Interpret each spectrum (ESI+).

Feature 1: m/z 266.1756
MAJOR at m/z 102.0551 [C4H8NO2+] / 220.1184 / 266.1753 [C15H24NO3+ (precursor)].
MINOR at m/z 100.0758 [C5H10NO+] / 103.0391 / 146.0814 [C6H12NO3+] / 174.1127 / 248.1297.
ID: Likely formula C15H23NO3 ([M+H]+, ion C15H24NO3+). Confidence 0.79. Elutes at 51 s.

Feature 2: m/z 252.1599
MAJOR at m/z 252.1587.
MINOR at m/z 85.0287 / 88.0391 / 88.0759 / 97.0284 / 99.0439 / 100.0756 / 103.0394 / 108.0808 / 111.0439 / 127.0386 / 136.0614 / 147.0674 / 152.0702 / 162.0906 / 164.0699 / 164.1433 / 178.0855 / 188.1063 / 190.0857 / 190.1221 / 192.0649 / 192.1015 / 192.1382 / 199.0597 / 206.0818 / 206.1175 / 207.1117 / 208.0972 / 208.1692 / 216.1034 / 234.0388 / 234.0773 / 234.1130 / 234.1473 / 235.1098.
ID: Tentative composition C14H22NO3+. Elutes at 66 s.

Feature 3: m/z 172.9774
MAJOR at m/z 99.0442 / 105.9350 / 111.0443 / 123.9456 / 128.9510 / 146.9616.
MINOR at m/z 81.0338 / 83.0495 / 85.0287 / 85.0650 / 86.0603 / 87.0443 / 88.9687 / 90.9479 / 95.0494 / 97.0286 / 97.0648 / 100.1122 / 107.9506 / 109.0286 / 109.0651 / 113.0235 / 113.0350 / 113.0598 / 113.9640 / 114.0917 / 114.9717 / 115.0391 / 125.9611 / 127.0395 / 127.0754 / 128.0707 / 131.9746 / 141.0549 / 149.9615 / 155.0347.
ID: Probably not a sample metabolite as such: iron adduct ion, FeC4H7NO3+. Confidence 0.93. Elutes at 54 s.

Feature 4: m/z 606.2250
MAJOR at m/z 81.0338 [C5H5O+] / 85.0286 [C4H5O2+] / 97.0286 [C5H5O2+] / 99.0442 [C5H7O2+] / 113.0599 [C6H9O2+] / 115.0392 [C5H7O3+] / 127.0392 [C6H7O3+] / 145.0499 [C6H9O4+] / 149.0448 [C5H9O5+] / 159.0656 [C7H11O4+].
MINOR at m/z 75.0444 / 83.0496 [C5H7O+] / 87.0442 [C4H7O2+] / 103.0392 [C4H7O3+] / 109.0287 [C6H5O2+] / 111.0443 [C6H7O2+] / 113.0235 [C5H5O3+] / 131.0705 / 133.0497 [C5H9O4+] / 141.0549 [C7H9O3+] / 143.0341 [C6H7O4+] / 143.0705 [C7H11O3+] / 157.0500 [C7H9O4+] / 169.0499 [C8H9O4+] / 187.0604 / 199.0600 / 211.0599 [C10H11O5+] / 229.0714 [C10H13O6+] / 241.0710 [C11H13O6+] / 245.0662 / 247.0819 / 259.0821 [C11H15O7+] / 263.0768 [C10H15O8+] / 265.0929 / 293.0869 [C11H17O9+] / 325.1129 [C12H21O10+].
ID: Likely formula C22H36O18 ([M+NH4]+, ion C22H40NO18+). Confidence 0.87. Elutes at 61 s.

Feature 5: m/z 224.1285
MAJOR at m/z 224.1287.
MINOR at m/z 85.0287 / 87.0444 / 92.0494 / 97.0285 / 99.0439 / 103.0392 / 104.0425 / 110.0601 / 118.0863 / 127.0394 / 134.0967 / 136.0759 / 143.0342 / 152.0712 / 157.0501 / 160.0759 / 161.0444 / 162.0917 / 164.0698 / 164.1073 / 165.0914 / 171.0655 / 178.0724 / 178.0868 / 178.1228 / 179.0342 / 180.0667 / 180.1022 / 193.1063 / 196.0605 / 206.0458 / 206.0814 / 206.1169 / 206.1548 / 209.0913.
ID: Composition C12H18NO3+; not identified further. Elutes at 68 s.

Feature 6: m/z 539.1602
MAJOR at m/z 539.1588 [C20H28N4NaO12+ (precursor)].
MINOR at m/z 84.0446 [C4H6NO+] / 97.0285 [C5H5O2+] / 110.0600 [C6H8NO+] / 111.0442 [C6H7O2+] / 126.0554 [C6H8NO2+] / 128.0710 [C6H10NO2+] / 135.0441 [C8H7O2+] / 136.0369 [C5H7NNaO2+] / 138.0551 [C7H8NO2+] / 151.0486 [C5H8N2NaO2+] / 152.0320 [C5H7NNaO3+] / 174.0528 [C8H9NNaO2+] / 188.0914 [C8H14NO4+] / 192.0633 [C8H11NNaO3+] / 203.1035 [C8H15N2O4+] / 219.0748 [C9H12N2NaO3+] / 235.0684 / 236.0535 [C9H11NNaO5+] / 237.0843 / 253.0800 [C9H14N2NaO5+] / 263.0643 [C10H12N2NaO5+] / 275.1006 [C12H16N2NaO4+] / 281.0748 [C10H14N2NaO6+] / 299.0845 / 303.0957 [C13H16N2NaO5+] / 321.1059 [C13H18N2NaO6+] / 365.0952 / 392.1067 [C15H19N3NaO8+] / 410.1178 [C15H21N3NaO9+] / 450.1501 / 494.1397 [C19H25N3NaO11+] / 504.1215 / 511.1613 / 521.1486 [C20H26N4NaO11+] / 522.1368.
ID: Tentative composition C20H28N4NaO12+. Confidence 0.66. Elutes at 57 s.

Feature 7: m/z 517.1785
MAJOR at m/z 84.0446 [C4H6NO+] / 102.0551 [C4H8NO2+] / 130.0500 [C5H8NO3+] / 147.0766 [C5H11N2O3+] / 150.0551 [C8H8NO2+] / 168.0657 [C8H10NO3+] / 195.0766 [C9H11N2O3+] / 196.0606 [C9H10NO4+] / 213.0872 [C9H13N2O4+] / 241.0822 [C10H13N2O5+] / 259.0928 [C10H15N2O6+] / 453.1621 [C19H25N4O9+] / 471.1729 [C19H27N4O10+].
MINOR at m/z 101.0711 / 122.0601 [C7H8NO+] / 129.0659 [C5H9N2O2+] / 148.0606 / 167.0818 / 214.0712 [C9H12NO5+] / 242.0661 [C10H12NO6+] / 258.1089 [C10H16N3O5+] / 276.1194 [C10H18N3O6+] / 279.0979 [C13H15N2O5+] / 297.1086 [C13H17N2O6+] / 324.1192 [C14H18N3O6+] / 325.1033 [C14H17N2O7+] / 342.1301 [C14H20N3O7+] / 370.1248 [C15H20N3O8+] / 388.1357 [C15H22N3O9+] / 408.1412 / 426.1505 / 435.1520 / 436.1366 / 454.1463 [C19H24N3O10+] / 499.1678 [C20H27N4O11+] / 517.1766 [C20H29N4O12+ (precursor)].
ID: Tentative composition C20H29N4O12+. Likely class: Carboxylic acids and derivatives. Confidence 0.80. Elutes at 58 s.

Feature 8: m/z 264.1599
MAJOR at m/z 264.1609 [C15H22NO3+ (precursor)].
MINOR at m/z 86.0604 [C4H8NO+] / 87.0447 [C4H7O2+] / 95.0497 [C6H7O+] / 98.0602 [C5H8NO+] / 99.0444 [C5H7O2+] / 101.0599 [C5H9O2+] / 114.0555 [C5H8NO2+] / 125.0601 [C7H9O2+] / 129.0550 [C6H9O3+] / 137.0604 [C8H9O2+] / 142.0870 [C7H12NO2+] / 144.0658 [C6H10NO3+] / 154.0872 [C8H12NO2+] / 160.1129 [C11H14N+] / 164.0713 [C9H10NO2+] / 176.1073 [C11H14NO+] / 182.0812 [C9H12NO3+] / 190.0719 / 190.0871 [C11H12NO2+] / 200.1083 [C13H14NO+] / 202.1239 [C13H16NO+] / 204.1034 / 211.0611 / 214.1078 / 218.0828 / 218.1182 [C13H16NO2+] / 218.1550 [C14H20NO+] / 220.1319 / 228.1032 / 229.0716 / 236.0924 / 246.1126 / 246.1527 / 246.9614 / 247.1116.
ID: Tentative composition C15H22NO3+. Confidence 0.89. Elutes at 74 s.

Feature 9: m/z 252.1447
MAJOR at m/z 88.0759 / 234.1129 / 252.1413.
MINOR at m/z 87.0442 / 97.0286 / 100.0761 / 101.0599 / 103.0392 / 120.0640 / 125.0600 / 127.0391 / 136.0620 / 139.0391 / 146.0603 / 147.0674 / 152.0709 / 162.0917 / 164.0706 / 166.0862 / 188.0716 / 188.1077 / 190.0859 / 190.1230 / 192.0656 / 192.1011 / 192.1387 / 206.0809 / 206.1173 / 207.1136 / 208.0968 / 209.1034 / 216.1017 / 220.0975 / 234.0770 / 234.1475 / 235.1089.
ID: Tentative composition C10H22NO6+. Another ion of the same compound would help confirm this. Elutes at 71 s.

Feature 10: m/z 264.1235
MAJOR at m/z 264.1246 [C14H18NO4+ (precursor)].
MINOR at m/z 86.0606 [C4H8NO+] / 88.0759 [C4H10NO+] / 95.0493 [C6H7O+] / 100.0760 [C5H10NO+] / 101.0600 [C5H9O2+] / 111.0445 [C6H7O2+] / 114.0557 [C5H8NO2+] / 120.0576 / 120.0812 [C8H10N+] / 126.0920 [C7H12NO+] / 137.0605 [C8H9O2+] / 144.0657 [C6H10NO3+] / 144.1019 [C7H14NO2+] / 154.0872 [C8H12NO2+] / 160.1128 [C11H14N+] / 178.0872 [C10H12NO2+] / 182.0817 [C9H12NO3+] / 184.1337 / 190.0714 / 200.1079 [C13H14NO+] / 202.1242 / 202.1438 / 204.1032 / 211.0606 / 211.0966 [C11H15O4+] / 218.0823 [C12H12NO3+] / 218.1185 [C13H16NO2+] / 220.1327 [C13H18NO2+] / 229.0714 / 229.1076 / 236.0924 [C12H14NO4+] / 246.0761 / 246.1131 [C14H16NO3+] / 246.1515 / 246.9621.
ID: Likely formula C14H17NO4 ([M+H]+, ion C14H18NO4+). Confidence 0.78. Elutes at 65 s.
Possible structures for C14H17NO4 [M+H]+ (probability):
- 2-morpholin-4-yl-4-oxo-4-phenylbutanoic acid, O=C(CC(C(=O)O)N1CCOCC1)c1ccccc1: 0.29
- O=C(O)C1C2C=CC3(CN(C4CCCC4)C(=O)C13)O2: 0.06
- something else: 0.65

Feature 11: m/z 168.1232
MAJOR at m/z 89.0598 [C4H9O2+] / 151.0967 [C6H15O4+].
MINOR at m/z 107.0704 [C4H11O3+] / 133.0860 [C6H13O3+].
ID: [M+NH4]+ of C6H14O4, probably Triethylene glycol, OCCOCCOCCO. Confidence 0.81. Elutes at 68 s.
Possible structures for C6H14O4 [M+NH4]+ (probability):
- Triethylene glycol, OCCOCCOCCO: 0.81
- something else: 0.19

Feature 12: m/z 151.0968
MAJOR at m/z 89.0599 [C4H9O2+].
MINOR at m/z 100.0245 / 105.0035 / 105.0701 / 107.0705 / 109.0763 / 110.0089 / 110.0603 / 128.0195 / 133.0860 / 151.0969 [C6H15O4+ (precursor)].
ID: [M+H]+ of C6H14O4, probably Triethylene glycol, OCCOCCOCCO. Likely class: Organooxygen compounds. Confidence 0.80. Elutes at 52 s.
Possible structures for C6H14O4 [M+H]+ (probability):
- Triethylene glycol, OCCOCCOCCO: 0.80
- something else: 0.20

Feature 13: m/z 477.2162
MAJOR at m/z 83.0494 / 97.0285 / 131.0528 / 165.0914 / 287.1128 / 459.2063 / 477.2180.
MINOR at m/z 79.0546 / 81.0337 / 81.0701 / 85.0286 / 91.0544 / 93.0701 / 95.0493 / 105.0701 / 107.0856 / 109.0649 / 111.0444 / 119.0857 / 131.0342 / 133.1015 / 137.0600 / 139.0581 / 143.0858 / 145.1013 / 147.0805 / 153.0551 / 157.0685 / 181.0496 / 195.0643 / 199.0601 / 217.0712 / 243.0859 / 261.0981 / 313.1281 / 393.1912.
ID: Precursor loses H2O to 459.2063. Low-mass fragments fit 165.0914 C10H13O2+, 153.0551 C8H9O3+, 145.1013 C11H13+, 143.0858 C11H11+, 137.0600 C8H9O2+, 133.1015 C10H13+, 131.0342 C5H7O4+, 119.0857 C9H11+, 111.0444 C6H7O2+, 109.0649 C7H9O+, 107.0856 C8H11+, 105.0701 C8H9+, 97.0285 C5H5O2+, 95.0493 C6H7O+, 93.0701 C7H9+, 91.0544 C7H7+, 85.0286 C4H5O2+, 83.0494 C5H7O+, 81.0701 C6H9+, 81.0337 C5H5O+, 79.0546 C6H7+. Possible markers: 91.0544 (benzyl or tropylium). Formula candidates: C22H37O9S+, score 0.26. Elutes at 58 s.

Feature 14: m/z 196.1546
MAJOR at m/z 103.0392 [C4H7O3+] / 121.0497 / 178.0864.
MINOR at m/z 75.0444 [C3H7O2+] / 85.0286 [C4H5O2+] / 87.0443 [C4H7O2+] / 89.0599 [C4H9O2+] / 90.0632 / 99.0441 / 101.0600 [C5H9O2+] / 122.0601 / 124.0761 / 129.0549 / 134.0973 / 136.0395 / 136.0761 / 150.0554 / 150.0915 / 151.0392 / 151.0964 / 152.0710 / 154.0865 / 160.0762 / 165.0548 / 165.1109 / 168.0658 / 178.0505 / 178.1209 / 179.0557.
ID: Likely formula C8H18O4 ([M+NH4]+, ion C8H22NO4+). This scan alone may not settle the call. Confidence 0.79. Elutes at 56 s.

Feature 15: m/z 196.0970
MAJOR at m/z 103.0391 [C4H7O3+] / 121.0497 / 151.0393 [C8H7O3+] / 178.0865 [C10H12NO2+].
MINOR at m/z 89.0599 [C4H9O2+] / 133.0285 / 134.0972 / 179.0553 / 196.0970 [C10H14NO3+ (precursor)].
ID: Likely formula C10H13NO3 ([M+H]+, ion C10H14NO3+). Confidence 0.73. Elutes at 64 s.
Possible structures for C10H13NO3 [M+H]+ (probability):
- 2-(ethylamino)-2-(4-hydroxyphenyl)acetic acid, CCNC(C(=O)O)c1ccc(O)cc1: 0.19
- 2-(ethylamino)-2-hydroxy-2-phenylacetic acid, CCNC(O)(C(=O)O)c1ccccc1: 0.03
- something else: 0.78

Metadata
Source given for the study: environmental samples
Mass spectrometer: Q Exactive
Study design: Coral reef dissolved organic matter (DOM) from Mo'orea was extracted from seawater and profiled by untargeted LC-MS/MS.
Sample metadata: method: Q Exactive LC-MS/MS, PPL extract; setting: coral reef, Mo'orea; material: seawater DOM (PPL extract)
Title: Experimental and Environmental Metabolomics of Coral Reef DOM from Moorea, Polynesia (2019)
